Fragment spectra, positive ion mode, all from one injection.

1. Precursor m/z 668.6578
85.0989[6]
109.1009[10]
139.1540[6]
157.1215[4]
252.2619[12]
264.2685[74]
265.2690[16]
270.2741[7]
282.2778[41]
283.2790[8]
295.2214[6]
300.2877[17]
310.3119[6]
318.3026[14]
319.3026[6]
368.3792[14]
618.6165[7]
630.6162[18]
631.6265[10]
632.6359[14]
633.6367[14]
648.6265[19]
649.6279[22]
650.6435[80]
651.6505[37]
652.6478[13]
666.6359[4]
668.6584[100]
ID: Neutral losses: 2 H2O to 632.6359. Likely the lipid Cer 42:0;O3 (C42H85NO4, [M+H]+). Estimated probability 0.72. RT = 8.6 min

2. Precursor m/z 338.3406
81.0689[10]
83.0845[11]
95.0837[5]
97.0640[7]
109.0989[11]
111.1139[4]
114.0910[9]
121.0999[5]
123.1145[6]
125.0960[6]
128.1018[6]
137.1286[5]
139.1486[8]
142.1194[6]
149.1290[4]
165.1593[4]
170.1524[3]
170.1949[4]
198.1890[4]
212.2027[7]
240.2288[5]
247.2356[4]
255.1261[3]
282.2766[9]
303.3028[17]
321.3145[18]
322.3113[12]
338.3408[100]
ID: Neutral losses: NH3 to 321.3145, H2O + NH3 to 303.3028, C4H8 to 282.2766. A weak lead: FA 22:1 amide, C22H43NO, [M+H]+. RT = 8.7 min

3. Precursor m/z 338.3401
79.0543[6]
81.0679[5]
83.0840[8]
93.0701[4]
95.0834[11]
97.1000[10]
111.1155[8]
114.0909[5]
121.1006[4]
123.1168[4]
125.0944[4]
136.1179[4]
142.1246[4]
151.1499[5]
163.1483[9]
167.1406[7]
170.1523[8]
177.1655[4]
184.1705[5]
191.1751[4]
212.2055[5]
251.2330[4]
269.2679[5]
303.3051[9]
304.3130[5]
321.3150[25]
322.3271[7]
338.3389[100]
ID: No formula scored well. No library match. RT = 8.7 min

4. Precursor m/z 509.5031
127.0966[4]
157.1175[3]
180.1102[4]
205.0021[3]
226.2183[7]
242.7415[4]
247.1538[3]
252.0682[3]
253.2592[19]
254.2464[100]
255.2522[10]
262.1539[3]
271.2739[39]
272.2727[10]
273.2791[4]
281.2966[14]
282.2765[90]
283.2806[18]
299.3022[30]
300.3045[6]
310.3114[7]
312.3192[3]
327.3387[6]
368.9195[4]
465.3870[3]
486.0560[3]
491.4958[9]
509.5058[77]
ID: Ion formula C32H65N2O2+; adduct and structure open. This scan alone may not settle the call. RT = 8.7 min

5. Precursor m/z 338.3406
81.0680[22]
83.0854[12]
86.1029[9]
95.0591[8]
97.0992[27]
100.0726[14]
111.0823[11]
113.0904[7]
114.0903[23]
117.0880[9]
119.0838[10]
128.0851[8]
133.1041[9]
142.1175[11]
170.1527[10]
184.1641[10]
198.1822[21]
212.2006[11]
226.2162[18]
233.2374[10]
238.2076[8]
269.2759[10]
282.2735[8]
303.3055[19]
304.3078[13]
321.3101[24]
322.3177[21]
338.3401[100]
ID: Tentative composition C22H44NO+. RT = 8.7 min

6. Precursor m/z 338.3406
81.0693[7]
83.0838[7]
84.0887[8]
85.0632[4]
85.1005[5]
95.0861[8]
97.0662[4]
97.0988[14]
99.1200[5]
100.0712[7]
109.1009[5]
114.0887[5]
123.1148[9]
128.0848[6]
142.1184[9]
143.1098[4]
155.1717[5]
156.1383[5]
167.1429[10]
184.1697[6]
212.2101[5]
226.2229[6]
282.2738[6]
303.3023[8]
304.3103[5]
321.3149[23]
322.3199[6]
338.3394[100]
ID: Neutral losses: NH3 to 321.3149, H2O + NH3 to 303.3023. Fragment formulas: 321.3149 C22H41O+, 167.1429 C11H19O+, 95.0861 C7H11+. Likely the lipid FA 22:1 amide (C22H43NO, [M+H]+). RT = 9.2 min

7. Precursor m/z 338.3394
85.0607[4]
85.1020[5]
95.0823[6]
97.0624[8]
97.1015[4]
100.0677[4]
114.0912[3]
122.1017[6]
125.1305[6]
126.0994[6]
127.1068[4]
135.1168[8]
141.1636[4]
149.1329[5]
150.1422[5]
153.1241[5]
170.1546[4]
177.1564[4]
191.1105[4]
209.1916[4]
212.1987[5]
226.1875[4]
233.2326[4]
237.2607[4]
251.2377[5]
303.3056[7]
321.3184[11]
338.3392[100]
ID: Ion formula C22H44NO+; adduct and structure open. This scan alone may not settle the call. RT = 9.3 min

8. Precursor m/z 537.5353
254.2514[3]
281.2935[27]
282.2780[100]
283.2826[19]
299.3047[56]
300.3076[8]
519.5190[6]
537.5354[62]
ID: [M+H]+ of C34H68N2O2; a weak lead is N-[2-(hexadecanoylamino)ethyl]hexadecanamide, CCCCCCCCCCCCCCCC(=O)NCCNC(=O)CCCCCCCCCCCCCCC or something close to it. Class: Fatty Acyls. Estimated probability 0.68. RT = 9.3 min.
Candidates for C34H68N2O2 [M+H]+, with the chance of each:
- N-[2-(hexadecanoylamino)ethyl]hexadecanamide, CCCCCCCCCCCCCCCC(=O)NCCNC(=O)CCCCCCCCCCCCCCC (68%)
- not listed (32%)

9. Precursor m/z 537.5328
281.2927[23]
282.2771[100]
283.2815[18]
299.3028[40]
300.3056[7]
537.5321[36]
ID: [M+H]+ of C34H68N2O2; a weak lead is N-[2-(hexadecanoylamino)ethyl]hexadecanamide, CCCCCCCCCCCCCCCC(=O)NCCNC(=O)CCCCCCCCCCCCCCC or something close to it. Class: Fatty Acyls. This scan alone may not settle the call. Estimated probability 0.61. RT = 9.5 min.
Candidates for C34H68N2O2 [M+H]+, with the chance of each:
- N-[2-(hexadecanoylamino)ethyl]hexadecanamide, CCCCCCCCCCCCCCCC(=O)NCCNC(=O)CCCCCCCCCCCCCCC (61%)
- not listed (39%)

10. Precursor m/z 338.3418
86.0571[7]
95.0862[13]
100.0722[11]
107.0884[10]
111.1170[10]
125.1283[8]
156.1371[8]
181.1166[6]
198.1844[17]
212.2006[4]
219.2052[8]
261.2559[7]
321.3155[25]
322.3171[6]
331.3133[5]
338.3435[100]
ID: Neutral losses: NH3 to 321.3155. C22H44NO+; most likely C22H43NO as [M+H]+. No structure assigned. Estimated probability 0.86. RT = 9.9 min

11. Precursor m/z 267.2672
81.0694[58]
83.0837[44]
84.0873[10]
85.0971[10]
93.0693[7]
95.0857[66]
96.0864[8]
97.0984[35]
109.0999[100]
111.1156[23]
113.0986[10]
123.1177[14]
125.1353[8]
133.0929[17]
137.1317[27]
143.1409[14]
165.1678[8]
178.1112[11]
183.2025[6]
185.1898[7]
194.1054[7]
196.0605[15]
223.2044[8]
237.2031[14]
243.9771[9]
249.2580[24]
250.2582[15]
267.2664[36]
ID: Ion formula C18H35O+; adduct and structure open. This scan alone may not settle the call. RT = 9.9 min

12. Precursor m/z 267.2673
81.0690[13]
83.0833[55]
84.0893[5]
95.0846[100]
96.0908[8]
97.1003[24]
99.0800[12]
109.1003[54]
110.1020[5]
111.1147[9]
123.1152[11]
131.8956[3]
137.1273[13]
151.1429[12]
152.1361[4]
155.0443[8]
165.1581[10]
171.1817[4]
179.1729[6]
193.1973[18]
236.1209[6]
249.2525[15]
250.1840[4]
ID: Ion formula C18H35O+; adduct and structure open. This scan alone may not settle the call. Estimated probability 0.97. RT = 10.0 min

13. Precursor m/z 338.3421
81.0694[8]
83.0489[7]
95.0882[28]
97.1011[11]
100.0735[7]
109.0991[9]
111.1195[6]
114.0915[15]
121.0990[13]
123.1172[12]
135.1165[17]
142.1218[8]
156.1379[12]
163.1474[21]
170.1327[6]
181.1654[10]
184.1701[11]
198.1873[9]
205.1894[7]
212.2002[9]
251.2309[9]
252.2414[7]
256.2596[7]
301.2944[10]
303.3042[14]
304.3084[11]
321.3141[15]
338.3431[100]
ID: Neutral losses: NH3 to 321.3141, H2O + NH3 to 303.3042. Assigned ions: 321.3141 C22H41O+, 163.1474 C12H19+, 135.1165 C10H15+, 114.0915 C6H12NO+. Ion formula C22H44NO+; adduct and structure open. RT = 10.0 min

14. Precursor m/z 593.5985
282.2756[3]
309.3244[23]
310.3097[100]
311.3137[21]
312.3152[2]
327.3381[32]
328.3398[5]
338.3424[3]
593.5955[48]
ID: Fragment formulas: 327.3381 C20H43N2O+, 310.3097 C20H40NO+. [M+H]+ of C38H76N2O2; a weak lead is CCCCCCCCCCCCCCCCCC(=O)NCCNC(=O)CCCCCCCCCCCCCCCCC or something close to it. Class: Fatty Acyls. Estimated probability 0.60. RT = 10.0 min.
Candidates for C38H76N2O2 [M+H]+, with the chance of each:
- CCCCCCCCCCCCCCCCCC(=O)NCCNC(=O)CCCCCCCCCCCCCCCCC (60%)
- not listed (40%)

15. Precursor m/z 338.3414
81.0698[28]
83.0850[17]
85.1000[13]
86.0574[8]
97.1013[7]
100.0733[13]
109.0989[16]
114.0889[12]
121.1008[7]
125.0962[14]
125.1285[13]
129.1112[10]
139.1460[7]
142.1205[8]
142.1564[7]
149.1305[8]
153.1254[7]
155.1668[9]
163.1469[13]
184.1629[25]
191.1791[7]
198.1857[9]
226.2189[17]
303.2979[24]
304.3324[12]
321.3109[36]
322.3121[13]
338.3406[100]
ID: Peaks explained: 125.0962 C8H13O+, 83.0850 C6H11+, 81.0698 C6H9+. Ion formula C22H44NO+; adduct and structure open. RT = 10.0 min

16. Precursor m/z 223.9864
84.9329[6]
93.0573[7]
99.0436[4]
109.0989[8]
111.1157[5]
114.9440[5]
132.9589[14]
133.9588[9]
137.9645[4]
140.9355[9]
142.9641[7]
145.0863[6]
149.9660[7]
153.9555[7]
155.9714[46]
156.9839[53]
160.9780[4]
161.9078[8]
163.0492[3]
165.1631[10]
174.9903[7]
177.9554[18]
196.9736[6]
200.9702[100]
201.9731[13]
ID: Reads as inorganic or metal-containing ion. Estimated probability 0.80. RT = 10.0 min

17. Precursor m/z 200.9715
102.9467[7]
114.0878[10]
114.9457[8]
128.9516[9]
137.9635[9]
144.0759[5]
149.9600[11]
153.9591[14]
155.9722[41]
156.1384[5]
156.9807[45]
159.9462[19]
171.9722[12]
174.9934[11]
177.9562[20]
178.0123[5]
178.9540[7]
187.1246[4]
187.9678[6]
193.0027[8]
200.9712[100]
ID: Neutral losses: CO2 to 156.9807. Tentative composition C9H3ClNaO2+. This scan alone may not settle the call. RT = 10.0 min

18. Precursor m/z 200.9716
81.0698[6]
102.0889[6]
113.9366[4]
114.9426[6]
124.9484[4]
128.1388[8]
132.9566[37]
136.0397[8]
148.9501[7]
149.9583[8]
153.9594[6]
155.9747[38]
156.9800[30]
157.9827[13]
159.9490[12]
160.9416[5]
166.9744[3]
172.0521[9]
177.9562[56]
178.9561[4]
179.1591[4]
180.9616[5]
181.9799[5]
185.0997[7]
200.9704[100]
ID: Reads as inorganic or metal-containing ion. Estimated probability 0.80. RT = 10.0 min

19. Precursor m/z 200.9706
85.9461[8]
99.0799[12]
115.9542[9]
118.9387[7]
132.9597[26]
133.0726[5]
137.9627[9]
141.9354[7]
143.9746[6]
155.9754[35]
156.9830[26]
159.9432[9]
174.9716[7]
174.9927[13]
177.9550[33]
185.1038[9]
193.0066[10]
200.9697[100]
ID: Reads as inorganic or metal-containing ion. Estimated probability 0.80. RT = 10.0 min

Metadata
MS platform: maXis
Run details: run type: blank; method: RP C18 LC-MS/MS positive, maXis qTOF
Study: AMG 500 antibiotics 09222016
Keywords: Fecal, American Gut, antibiotic
